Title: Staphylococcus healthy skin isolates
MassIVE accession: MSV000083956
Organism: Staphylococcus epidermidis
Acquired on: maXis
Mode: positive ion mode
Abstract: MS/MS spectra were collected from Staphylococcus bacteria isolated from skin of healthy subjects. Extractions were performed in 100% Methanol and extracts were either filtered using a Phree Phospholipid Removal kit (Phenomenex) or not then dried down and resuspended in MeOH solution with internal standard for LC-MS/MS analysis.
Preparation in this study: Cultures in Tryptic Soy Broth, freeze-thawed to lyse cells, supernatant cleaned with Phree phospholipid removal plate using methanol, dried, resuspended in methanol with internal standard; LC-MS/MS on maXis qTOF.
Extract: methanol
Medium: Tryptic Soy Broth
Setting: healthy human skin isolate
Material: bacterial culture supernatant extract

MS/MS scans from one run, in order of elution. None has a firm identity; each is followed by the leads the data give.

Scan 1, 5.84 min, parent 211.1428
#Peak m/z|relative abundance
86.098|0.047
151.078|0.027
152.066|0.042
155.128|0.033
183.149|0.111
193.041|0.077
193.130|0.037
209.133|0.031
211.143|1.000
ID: Tentatively Cyclo(proline-leucine), CC(C)CC1NC(=O)C2CCCN2C1=O or a related isomer (C11H18N2O2, [M+H]+).

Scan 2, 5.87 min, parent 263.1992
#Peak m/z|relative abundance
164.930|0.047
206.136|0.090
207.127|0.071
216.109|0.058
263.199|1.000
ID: Ion formula C15H28NaO2+; adduct and structure open. Another ion of the same compound would help confirm this.

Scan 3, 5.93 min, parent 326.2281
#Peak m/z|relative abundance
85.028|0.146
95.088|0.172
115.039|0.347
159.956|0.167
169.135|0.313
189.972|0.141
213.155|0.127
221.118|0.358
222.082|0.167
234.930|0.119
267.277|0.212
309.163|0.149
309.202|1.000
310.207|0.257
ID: Best ion formula, uncertain: C18H32NO4+. This scan alone may not settle the call. Some main peaks are unassigned, so the spectrum may be mixed.

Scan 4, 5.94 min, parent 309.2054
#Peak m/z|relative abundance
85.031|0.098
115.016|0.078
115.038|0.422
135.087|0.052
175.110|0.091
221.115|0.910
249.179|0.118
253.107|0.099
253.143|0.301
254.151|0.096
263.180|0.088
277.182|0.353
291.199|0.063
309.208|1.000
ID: Likely formula C18H28O4 ([M+H]+, ion C18H29O4+).
Annotated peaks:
  309.208 C18H29O4+ (precursor)
  277.182 C17H25O3+
  253.143 C14H21O4+
  221.115 C13H17O3+
  175.110 C12H15O+
  115.038 C5H7O3+

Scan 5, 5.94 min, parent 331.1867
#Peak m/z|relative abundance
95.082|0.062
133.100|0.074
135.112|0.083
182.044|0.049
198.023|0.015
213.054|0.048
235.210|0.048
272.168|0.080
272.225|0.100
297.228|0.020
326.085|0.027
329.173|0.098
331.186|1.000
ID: Ion formula C18H28NaO4+; adduct and structure open. Another ion of the same compound would help confirm this.

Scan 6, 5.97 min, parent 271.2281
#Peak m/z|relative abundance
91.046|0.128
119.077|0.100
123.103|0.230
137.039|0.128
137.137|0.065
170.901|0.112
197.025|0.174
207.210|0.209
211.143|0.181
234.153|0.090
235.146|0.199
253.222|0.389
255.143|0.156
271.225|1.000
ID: Best ion formula, uncertain: C16H31O3+. This scan alone may not settle the call.

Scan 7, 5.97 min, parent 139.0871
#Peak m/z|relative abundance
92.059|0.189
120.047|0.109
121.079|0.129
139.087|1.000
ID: Ion formula C7H11N2O+; adduct and structure open. This scan alone may not settle the call.

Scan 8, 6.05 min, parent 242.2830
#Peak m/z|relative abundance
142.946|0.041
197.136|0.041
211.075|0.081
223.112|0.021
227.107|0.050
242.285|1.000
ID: Best ion formula, uncertain: C16H36N+.
